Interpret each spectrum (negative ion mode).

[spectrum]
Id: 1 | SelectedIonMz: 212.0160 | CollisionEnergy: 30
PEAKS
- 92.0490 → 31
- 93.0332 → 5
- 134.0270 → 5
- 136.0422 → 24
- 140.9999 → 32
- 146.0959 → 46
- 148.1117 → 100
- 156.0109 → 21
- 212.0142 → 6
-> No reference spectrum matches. Formula: undetermined. The spectrum may be mixed. Retention time: 12.8 min.

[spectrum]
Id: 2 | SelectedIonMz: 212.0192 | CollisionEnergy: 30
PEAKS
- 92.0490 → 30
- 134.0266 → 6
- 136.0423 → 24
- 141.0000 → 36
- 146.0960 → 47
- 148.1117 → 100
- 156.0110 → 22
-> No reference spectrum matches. Formula: undetermined. The spectrum may be mixed. Retention time: 12.8 min.

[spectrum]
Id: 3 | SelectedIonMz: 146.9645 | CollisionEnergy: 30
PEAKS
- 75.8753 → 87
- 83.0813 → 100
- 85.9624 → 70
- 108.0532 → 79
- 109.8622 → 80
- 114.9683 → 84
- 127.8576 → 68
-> Reads as inorganic or metal-containing ion. Retention time: 12.8 min.

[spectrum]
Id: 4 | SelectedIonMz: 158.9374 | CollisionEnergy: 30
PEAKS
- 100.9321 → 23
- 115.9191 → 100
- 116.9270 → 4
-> Reads as inorganic or metal-containing ion. The spectrum may be mixed. Retention time: 12.9 min.

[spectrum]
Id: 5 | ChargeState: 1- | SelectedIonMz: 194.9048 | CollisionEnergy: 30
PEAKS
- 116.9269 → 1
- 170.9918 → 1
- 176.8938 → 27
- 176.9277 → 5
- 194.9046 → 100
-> Reads as inorganic or metal-containing ion. Retention time: 12.9 min.

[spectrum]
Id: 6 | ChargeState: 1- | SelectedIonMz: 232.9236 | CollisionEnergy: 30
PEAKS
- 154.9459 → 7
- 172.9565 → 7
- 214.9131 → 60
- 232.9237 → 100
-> Reads as inorganic or metal-containing ion. Retention time: 13.0 min.

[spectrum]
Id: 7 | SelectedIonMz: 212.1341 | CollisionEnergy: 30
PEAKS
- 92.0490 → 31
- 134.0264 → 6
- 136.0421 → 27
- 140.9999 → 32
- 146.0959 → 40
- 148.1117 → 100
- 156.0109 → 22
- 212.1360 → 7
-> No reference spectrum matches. Formula: undetermined. The spectrum may be mixed. Retention time: 13.0 min.

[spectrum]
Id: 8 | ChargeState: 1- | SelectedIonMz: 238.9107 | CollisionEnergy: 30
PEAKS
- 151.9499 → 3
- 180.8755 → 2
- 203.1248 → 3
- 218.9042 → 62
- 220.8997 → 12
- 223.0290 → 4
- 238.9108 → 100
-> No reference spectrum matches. Formula: undetermined. Neutral losses: H2O to 220.8997, HF to 218.9042. Retention time: 13.0 min.

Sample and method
Organism or sample type: Homo sapiens
MS platform: Thermo Q Exactive Plus Orbitrap
Preparation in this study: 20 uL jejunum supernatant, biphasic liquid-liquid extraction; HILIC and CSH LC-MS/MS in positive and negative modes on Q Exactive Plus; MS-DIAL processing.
Run details: material: jejunum lumen supernatant; method: CSH, negative mode; time: time point 6; factor: Time point 6
Title: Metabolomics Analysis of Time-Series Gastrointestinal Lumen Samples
